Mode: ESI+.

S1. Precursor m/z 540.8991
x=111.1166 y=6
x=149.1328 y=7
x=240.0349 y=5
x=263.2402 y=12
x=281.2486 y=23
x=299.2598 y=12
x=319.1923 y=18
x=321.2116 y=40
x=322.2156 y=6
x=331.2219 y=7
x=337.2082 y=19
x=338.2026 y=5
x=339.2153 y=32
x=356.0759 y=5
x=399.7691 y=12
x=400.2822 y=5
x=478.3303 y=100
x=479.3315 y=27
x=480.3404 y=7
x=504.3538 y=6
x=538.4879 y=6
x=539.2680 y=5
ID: Fragments with one fitting formula: 149.1328 C11H17+, 111.1166 C8H15+. No confident formula. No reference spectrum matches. Elutes at 8.3 min.

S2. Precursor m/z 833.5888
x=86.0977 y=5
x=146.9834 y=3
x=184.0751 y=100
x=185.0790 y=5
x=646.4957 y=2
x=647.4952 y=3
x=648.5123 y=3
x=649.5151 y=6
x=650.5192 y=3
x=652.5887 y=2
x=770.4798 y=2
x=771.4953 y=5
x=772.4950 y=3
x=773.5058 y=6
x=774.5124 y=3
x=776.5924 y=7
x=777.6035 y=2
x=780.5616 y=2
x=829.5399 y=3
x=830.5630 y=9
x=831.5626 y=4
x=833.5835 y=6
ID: Probably PC 40:7, C48H82NO8P, as [M+H]+. The selected precursor is its M+1 isotope peak. Elutes at 8.3 min.

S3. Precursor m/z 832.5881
x=86.0977 y=3
x=146.9843 y=7 "C4H4O4P+"
x=184.0755 y=100 "C12H10NO+"
x=185.0761 y=8
x=575.5057 y=3
x=645.4918 y=4
x=646.4886 y=5
x=647.5004 y=7
x=648.4927 y=2
x=649.5167 y=6
x=650.5195 y=3
x=652.5946 y=4
x=769.4752 y=5
x=771.4850 y=6
x=772.4891 y=3
x=773.5018 y=6
x=774.5129 y=4
x=776.5954 y=8 "C46H83NO6P+ (loss of C2O2)"
x=828.5474 y=7
x=829.5472 y=6
x=830.5600 y=13
x=832.5760 y=17 "precursor"
ID: C48H83NO8P+; most likely C48H82NO8P as [M+H]+. No structure assigned. Elutes at 8.3 min.

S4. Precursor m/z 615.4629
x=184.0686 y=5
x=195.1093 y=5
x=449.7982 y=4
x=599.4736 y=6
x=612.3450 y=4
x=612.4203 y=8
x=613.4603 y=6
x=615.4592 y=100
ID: Tentative composition C36H64NaO6+. This scan alone may not settle the call. Elutes at 8.5 min.

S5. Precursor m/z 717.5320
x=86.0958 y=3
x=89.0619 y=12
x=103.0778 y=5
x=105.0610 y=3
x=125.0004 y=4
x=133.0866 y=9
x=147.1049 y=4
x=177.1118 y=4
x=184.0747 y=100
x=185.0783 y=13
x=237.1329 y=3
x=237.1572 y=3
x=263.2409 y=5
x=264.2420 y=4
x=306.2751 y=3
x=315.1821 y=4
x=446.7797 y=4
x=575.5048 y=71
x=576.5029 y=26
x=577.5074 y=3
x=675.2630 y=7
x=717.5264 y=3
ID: Tentatively the lipid PE 34:2 (C39H74NO8P, [M+H]+). The selected precursor is its M+1 isotope peak. Elutes at 8.7 min.

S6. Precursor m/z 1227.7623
x=204.0898 y=80 "C11H12N2O2+•"
x=366.1433 y=21 "C17H22N2O7+•"
x=520.5095 y=100
x=521.5096 y=36
x=522.5217 y=10
x=538.5176 y=36
x=539.5223 y=20
x=682.5611 y=8
x=690.2514 y=12
x=781.5589 y=9 "C43H77N2O10+"
x=782.5613 y=11 "C40H80NO13+"
x=804.5391 y=10
x=805.5397 y=8 "C41H77N2O13+"
x=806.5711 y=18
x=808.5781 y=10 "C42H82NO13+"
x=844.6103 y=15 "C46H86NO12+"
x=862.6249 y=10 "C46H88NO13+"
x=1006.6594 y=29
x=1007.6741 y=22 "C49H99O20+"
x=1008.6857 y=9 "C52H98NO17+"
x=1024.6848 y=9
x=1209.7397 y=13 "C60H109N2O22+ (loss of H2O)"
ID: Composition C60H111N2O23+; not identified further. Elutes at 8.7 min.

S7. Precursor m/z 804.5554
x=86.0981 y=8
x=146.9836 y=23 "C4H4O4P+"
x=184.0753 y=100 "C12H10NO+"
x=185.0777 y=6
x=599.5137 y=2
x=601.5174 y=4 "C39H69O4+"
x=602.5210 y=2
x=603.5312 y=4 "C39H71O4+"
x=621.4847 y=10
x=622.4919 y=5
x=623.4975 y=18
x=624.5005 y=7
x=625.5142 y=11
x=626.5238 y=3
x=745.4744 y=7
x=746.4843 y=5
x=747.4891 y=14
x=748.4972 y=6
x=749.5078 y=12 "C43H74O8P+ (loss of C3H5N)"
x=750.5058 y=3
x=801.6783 y=2
x=804.5485 y=18
ID: Probably PC 38:7, C46H78NO8P, as [M+H]+. This scan alone may not settle the call. Elutes at 8.9 min.

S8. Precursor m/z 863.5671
x=133.0855 y=7
x=147.1037 y=8
x=184.0754 y=18
x=227.1325 y=7
x=249.1687 y=7 "C12H25O5+"
x=262.2514 y=7
x=263.2397 y=7
x=274.1769 y=6
x=490.3602 y=7
x=520.5046 y=7
x=601.5160 y=12 "C39H69O4+"
x=603.5357 y=100 "C39H71O4+"
x=604.5364 y=48
x=625.5314 y=9 "C38H74O4P+"
x=749.5063 y=17
x=792.5931 y=8
x=801.5256 y=7 "C43H78O11P+ (loss of C2H6O2)"
x=804.5392 y=16
x=806.5759 y=25
x=808.5832 y=42
x=809.5854 y=21
x=810.5847 y=8
ID: C45H84O13P+; most likely C45H83O13P as [M+H]+. No structure assigned. Elutes at 9.0 min.

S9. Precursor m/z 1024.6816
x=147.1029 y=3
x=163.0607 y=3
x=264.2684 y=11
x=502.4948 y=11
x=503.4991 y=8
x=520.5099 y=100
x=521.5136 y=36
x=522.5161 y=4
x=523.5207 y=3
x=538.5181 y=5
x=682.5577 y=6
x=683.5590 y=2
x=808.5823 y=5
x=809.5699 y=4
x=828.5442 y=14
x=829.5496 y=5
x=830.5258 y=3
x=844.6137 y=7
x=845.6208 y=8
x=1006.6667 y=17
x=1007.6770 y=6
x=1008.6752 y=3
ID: Composition C52H98NO18+; not identified further. Some main peaks are unassigned, so the spectrum may be mixed. Elutes at 9.1 min.

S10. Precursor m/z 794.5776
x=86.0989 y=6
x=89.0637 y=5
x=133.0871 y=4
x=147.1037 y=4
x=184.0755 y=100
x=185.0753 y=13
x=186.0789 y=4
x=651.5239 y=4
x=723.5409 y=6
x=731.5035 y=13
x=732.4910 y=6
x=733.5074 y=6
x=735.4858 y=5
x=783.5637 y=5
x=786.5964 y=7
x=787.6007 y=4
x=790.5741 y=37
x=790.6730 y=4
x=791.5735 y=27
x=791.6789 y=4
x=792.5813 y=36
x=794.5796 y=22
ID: C45H81NO8P+; most likely C45H80NO8P as [M+H]+. No structure assigned. Elutes at 9.1 min.

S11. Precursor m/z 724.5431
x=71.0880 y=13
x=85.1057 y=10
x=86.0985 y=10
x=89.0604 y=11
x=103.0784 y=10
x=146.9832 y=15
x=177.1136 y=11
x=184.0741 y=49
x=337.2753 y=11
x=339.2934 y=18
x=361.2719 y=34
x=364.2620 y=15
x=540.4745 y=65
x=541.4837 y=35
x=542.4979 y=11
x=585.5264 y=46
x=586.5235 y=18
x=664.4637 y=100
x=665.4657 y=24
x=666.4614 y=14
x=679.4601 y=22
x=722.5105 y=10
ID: Fragments with one fitting formula: 89.0604 C4H9O2+. No confident formula. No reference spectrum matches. Elutes at 9.2 min.

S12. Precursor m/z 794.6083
x=86.0982 y=1
x=125.0021 y=1
x=146.9851 y=1
x=184.0750 y=100 "C12H10NO+"
x=185.0783 y=6
x=186.0809 y=2
x=651.5313 y=19
x=652.5363 y=10
x=653.5391 y=2
x=731.4959 y=1
x=732.5094 y=1
x=791.5718 y=1
x=792.5906 y=2
x=794.6001 y=8 "precursor"
ID: Tentatively the lipid PC O-38:5 (C46H84NO7P, [M+H]+). This scan alone may not settle the call. Elutes at 9.3 min.

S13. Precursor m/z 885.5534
x=89.0618 y=14
x=177.1148 y=32
x=184.0757 y=16
x=191.1266 y=23 "C9H19O4+"
x=265.9994 y=17
x=268.0113 y=18
x=283.0201 y=100
x=284.0049 y=26 "C9H10NaO7P+•"
x=286.0051 y=14
x=623.5040 y=59
x=627.5344 y=23
x=769.4734 y=19
x=770.5064 y=16
x=804.5569 y=21
x=806.5655 y=19
x=817.5923 y=22
x=828.5470 y=21
x=881.5568 y=16
x=882.4891 y=21
x=882.9470 y=14
x=883.4969 y=34
x=885.5460 y=75 "precursor"
ID: Probably PI 36:2, C45H83O13P, as [M+Na]+. Elutes at 9.4 min.

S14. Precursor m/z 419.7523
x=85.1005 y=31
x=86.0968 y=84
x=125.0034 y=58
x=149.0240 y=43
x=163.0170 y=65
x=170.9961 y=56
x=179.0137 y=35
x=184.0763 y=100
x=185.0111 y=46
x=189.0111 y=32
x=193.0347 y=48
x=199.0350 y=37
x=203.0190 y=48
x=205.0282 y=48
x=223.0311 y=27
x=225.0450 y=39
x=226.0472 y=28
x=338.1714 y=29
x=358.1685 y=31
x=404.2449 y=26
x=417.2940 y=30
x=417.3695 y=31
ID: Fragments with one fitting formula: 86.0968 C5H12N+, 85.1005 C6H13+. No confident formula. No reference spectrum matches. Elutes at 9.5 min.

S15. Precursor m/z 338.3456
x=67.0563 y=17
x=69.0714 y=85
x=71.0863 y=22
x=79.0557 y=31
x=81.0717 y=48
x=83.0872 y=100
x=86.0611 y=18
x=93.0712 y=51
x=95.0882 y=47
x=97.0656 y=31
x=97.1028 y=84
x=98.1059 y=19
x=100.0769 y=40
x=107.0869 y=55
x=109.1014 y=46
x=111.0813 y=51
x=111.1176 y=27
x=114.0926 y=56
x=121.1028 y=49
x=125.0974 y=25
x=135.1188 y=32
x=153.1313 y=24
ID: Fragments with one fitting formula: 111.1176 C8H15+, 111.0813 C7H11O+, 109.1014 C8H13+, 97.0656 C6H9O+, 71.0863 C5H11+. No confident formula. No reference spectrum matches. Elutes at 9.6 min.

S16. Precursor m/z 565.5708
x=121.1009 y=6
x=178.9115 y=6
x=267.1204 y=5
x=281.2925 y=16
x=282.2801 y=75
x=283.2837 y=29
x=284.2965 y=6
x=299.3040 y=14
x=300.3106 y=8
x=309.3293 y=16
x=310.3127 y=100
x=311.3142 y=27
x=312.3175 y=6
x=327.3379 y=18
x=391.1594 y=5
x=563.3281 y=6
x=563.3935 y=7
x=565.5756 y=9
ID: Tentative composition C36H73N2O2+. This spectrum alone may not be enough to confirm it. Elutes at 9.7 min.

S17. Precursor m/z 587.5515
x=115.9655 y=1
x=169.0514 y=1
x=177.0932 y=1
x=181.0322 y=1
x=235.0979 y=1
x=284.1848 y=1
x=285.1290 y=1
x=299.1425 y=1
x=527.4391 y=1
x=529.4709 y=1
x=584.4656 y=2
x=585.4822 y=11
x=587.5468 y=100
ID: Composition C36H72N2NaO2+; not identified further. Another ion of the same compound would help confirm this. Elutes at 9.7 min.

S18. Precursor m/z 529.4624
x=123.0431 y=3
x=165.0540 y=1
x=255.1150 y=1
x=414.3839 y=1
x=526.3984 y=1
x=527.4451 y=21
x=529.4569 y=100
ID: Tentative formulas, best first: C35H61O3+ (90% of fragment height). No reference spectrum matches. Elutes at 9.9 min.

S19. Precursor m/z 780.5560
x=86.0985 y=3
x=125.0009 y=1
x=146.9829 y=19
x=184.0746 y=100 "C12H10NO+"
x=185.0777 y=5
x=385.2734 y=6
x=386.2766 y=2
x=392.2908 y=1
x=465.2373 y=1
x=575.5032 y=6
x=576.5050 y=2
x=597.4855 y=20
x=598.4865 y=8
x=599.4893 y=2
x=721.4760 y=22 "C39H71NaO8P+ (loss of C3H9N)"
x=722.4786 y=11
x=723.4851 y=3
x=780.5479 y=38 "precursor"
ID: Tentative composition C42H80NNaO8P+. Class: Glycerophospholipids. Elutes at 10.0 min.

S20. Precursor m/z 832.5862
x=86.0988 y=3
x=146.9841 y=10 "C4H4O4P+"
x=184.0748 y=100 "C12H10NO+"
x=185.0774 y=7
x=262.0524 y=1
x=575.5137 y=1
x=627.5284 y=3
x=629.5328 y=1
x=647.5034 y=7
x=648.4963 y=4
x=649.5139 y=20
x=650.5135 y=8
x=651.5185 y=3
x=721.4676 y=1
x=771.4923 y=7
x=772.4935 y=4
x=773.5056 y=16 "C43H75NaO8P+ (loss of C3H9N)"
x=774.5057 y=11 "C42H74NNaO8P+ (loss of C4H10)"
x=775.5156 y=4
x=780.5573 y=4
x=830.5679 y=13
x=832.5793 y=32 "precursor"
ID: Tentative composition C46H84NNaO8P+. Elutes at 10.0 min.

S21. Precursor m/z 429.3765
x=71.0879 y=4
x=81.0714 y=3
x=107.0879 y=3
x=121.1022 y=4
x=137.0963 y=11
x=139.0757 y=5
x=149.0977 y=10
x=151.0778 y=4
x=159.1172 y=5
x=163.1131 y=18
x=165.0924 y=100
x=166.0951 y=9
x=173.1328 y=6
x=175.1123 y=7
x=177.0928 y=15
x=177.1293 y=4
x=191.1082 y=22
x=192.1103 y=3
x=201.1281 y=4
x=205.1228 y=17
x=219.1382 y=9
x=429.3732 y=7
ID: Composition C29H49O2+; not identified further. This scan alone may not settle the call. Elutes at 10.1 min.

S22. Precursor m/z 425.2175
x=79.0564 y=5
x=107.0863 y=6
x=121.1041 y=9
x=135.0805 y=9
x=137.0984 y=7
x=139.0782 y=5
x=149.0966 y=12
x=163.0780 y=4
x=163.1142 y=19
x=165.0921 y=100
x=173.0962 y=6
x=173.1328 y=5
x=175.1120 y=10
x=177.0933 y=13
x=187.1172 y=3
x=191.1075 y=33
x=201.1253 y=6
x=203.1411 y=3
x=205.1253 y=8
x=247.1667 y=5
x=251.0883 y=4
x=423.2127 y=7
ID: Fragments with one fitting formula: 173.1328 C13H17+, 149.0966 C10H13O+, 107.0863 C8H11+. No confident formula. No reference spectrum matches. Elutes at 10.1 min.

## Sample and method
Organism or sample type: Homo sapiens
MS platform: maXis
Clinical group: inflammatory bowel disease
Material: blood serum
Title: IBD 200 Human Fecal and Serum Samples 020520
